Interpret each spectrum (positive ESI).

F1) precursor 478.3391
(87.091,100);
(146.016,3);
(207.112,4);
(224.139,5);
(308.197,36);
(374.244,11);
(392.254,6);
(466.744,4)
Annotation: Fragments with one fitting formula: 87.091 C4H11N2+. Candidate ion formulas, none certain: C25H44N5O4+ 0.46. tR 15.3 min.

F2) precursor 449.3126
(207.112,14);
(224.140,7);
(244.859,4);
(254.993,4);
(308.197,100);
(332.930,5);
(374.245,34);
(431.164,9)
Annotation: Candidate ion formulas, none certain: C24H41N4O4+ 0.37. tR 15.3 min.

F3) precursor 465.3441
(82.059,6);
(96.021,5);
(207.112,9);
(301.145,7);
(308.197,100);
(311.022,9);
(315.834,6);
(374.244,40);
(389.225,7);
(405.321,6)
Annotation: Candidate ion formulas, none certain: C25H45N4O4+ 0.21. tR 15.3 min.

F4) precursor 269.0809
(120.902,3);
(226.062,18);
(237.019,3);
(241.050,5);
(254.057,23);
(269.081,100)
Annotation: Ion C16H13O4+, likely [M+H]+ of C16H12O4; structure open. tR 15.6 min.
Chance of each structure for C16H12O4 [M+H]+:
- 0.06 2-(5-hydroxy-2-methoxyphenyl)chromen-4-one, COc1ccc(O)cc1-c1cc(=O)c2ccccc2o1
- 0.04 Tectochrysin, COc1cc(O)c2c(=O)cc(-c3ccccc3)oc2c1
- 0.90 not listed
Annotated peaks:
- m/z 226.062 C14H10O3+•
- m/z 241.050 C14H9O4+ (loss of C2H4)
- m/z 254.057 C15H10O4+•
- m/z 269.081 C16H13O4+ (precursor)

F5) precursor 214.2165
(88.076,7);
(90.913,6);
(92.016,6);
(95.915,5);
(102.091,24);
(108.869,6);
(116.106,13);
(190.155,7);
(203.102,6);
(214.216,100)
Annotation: Ion C13H28NO+, likely [M+H]+ of C13H27NO; structure open. tR 15.8 min.
Chance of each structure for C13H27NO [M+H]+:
- 0.17 Tridecanamide, CCCCCCCCCCCCC(N)=O
- 0.14 N-(9-methyldecyl)acetamide, CC(=O)NCCCCCCCCC(C)C
- 0.05 N-methyldodecanamide, CCCCCCCCCCCC(=O)NC
- 0.04 N-undecylacetamide, CCCCCCCCCCCNC(C)=O (in silico)
- 0.60 not listed
Annotated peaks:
- m/z 88.076 C4H10NO+ (loss of C9H18)
- m/z 102.091 C5H12NO+ (loss of C8H16)
- m/z 116.106 C6H14NO+ (loss of C7H14)
- m/z 214.216 C13H28NO+ (precursor)

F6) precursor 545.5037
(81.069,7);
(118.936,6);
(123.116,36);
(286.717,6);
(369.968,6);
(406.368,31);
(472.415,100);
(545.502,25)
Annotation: Fragments with one fitting formula: 123.116 C9H15+, 81.069 C6H9+. tR 15.9 min.

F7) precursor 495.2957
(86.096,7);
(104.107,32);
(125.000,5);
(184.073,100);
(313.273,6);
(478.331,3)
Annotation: Fragments with one fitting formula: 104.107 C5H14NO+, 86.096 C5H12N+. Possible markers: 104.107 (choline). tR 15.9 min.

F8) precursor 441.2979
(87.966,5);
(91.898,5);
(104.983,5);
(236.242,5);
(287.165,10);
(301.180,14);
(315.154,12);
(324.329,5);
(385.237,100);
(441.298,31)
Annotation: The ion is C26H42NaO4+. This scan alone may not settle the call. tR 16.0 min.

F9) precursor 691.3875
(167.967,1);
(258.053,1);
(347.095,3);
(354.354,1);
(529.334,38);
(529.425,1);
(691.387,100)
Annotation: Ion C32H60NaO14+, likely [M+Na]+ of C32H60O14; structure open. tR 16.1 min.
Annotated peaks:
- m/z 347.095 C14H19O10+
- m/z 691.387 C32H60NaO14+ (precursor)

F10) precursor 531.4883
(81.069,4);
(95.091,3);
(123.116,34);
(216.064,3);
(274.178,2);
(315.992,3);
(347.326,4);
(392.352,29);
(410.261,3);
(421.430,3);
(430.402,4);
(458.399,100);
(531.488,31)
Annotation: Candidate ion formulas, none certain: C34H63N2O2+ 0.74. The first would be C34H62N2O2 as [M+H]+. Assuming C34H63N2O2+: peaks explained: 458.399 C30H52NO2+, 123.116 C9H15+, 81.069 C6H9+. tR 16.4 min.

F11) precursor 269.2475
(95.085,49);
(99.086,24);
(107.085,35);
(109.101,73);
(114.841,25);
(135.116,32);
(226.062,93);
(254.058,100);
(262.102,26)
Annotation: Fragments with one fitting formula: 109.101 C8H13+, 95.085 C7H11+. tR 16.5 min.

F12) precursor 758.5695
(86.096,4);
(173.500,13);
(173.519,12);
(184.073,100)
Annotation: Lipid PC 34:2 (C42H80NO8P, [M+H]+); chains and positions are not fixed. tR 16.5 min.
Annotated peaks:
- m/z 86.096 C5H12N+
- m/z 184.073 C5H15NO4P+

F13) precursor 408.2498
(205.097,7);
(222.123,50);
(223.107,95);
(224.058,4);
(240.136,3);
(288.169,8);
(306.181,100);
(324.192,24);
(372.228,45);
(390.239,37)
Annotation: Tentative composition C21H34N3O5+. tR 16.5 min.
Annotated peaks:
- m/z 205.097 C11H13N2O2+
- m/z 222.123 C11H16N3O2+ (loss of C10H18O3)
- m/z 223.107 C11H15N2O3+ (loss of C10H19NO2)
- m/z 306.181 C16H24N3O3+ (loss of C5H10O2)
- m/z 324.192 C18H28O5+•

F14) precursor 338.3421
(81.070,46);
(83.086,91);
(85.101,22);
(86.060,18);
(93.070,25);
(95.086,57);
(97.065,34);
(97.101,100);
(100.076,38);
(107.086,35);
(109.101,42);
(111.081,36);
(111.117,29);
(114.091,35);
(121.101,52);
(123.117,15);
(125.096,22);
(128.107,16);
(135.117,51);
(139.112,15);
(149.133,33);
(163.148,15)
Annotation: Ion C22H44NO+, likely [M+H]+ of C22H43NO; structure open. tR 17.0 min.
Annotated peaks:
- m/z 81.070 C6H9+
- m/z 83.086 C6H11+
- m/z 85.101 C6H13+
- m/z 86.060 C4H8NO+
- m/z 93.070 C7H9+
- m/z 95.086 C7H11+
- m/z 97.065 C6H9O+
- m/z 97.101 C7H13+
- m/z 100.076 C5H10NO+
- m/z 107.086 C8H11+
- m/z 109.101 C8H13+
- m/z 111.081 C7H11O+
- m/z 111.117 C8H15+
- m/z 114.091 C6H12NO+
- m/z 121.101 C9H13+
- m/z 123.117 C9H15+
- m/z 125.096 C8H13O+
- m/z 128.107 C7H14NO+
- m/z 135.117 C10H15+
- m/z 139.112 C9H15O+ (loss of C13H29N)
- m/z 149.133 C11H17+ (loss of C11H27NO)
- m/z 163.148 C12H19+ (loss of C10H25NO)

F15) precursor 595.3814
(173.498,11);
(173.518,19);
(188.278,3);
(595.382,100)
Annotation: The ion is C31H56NaO9+. This ion alone may not settle the call. tR 17.0 min.

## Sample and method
Source: Sorghum bicolor
Mass spectrometer: Orbitrap Fusion
Preparation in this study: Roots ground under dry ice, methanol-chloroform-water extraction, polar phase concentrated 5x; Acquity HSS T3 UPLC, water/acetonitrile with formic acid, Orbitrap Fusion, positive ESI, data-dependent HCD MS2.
Sample metadata: method: HSS T3 reversed-phase LC, positive ESI, Orbitrap Fusion; material: root; strain: accession PI56
Study: Sorghum Root Metabolomics
Accession: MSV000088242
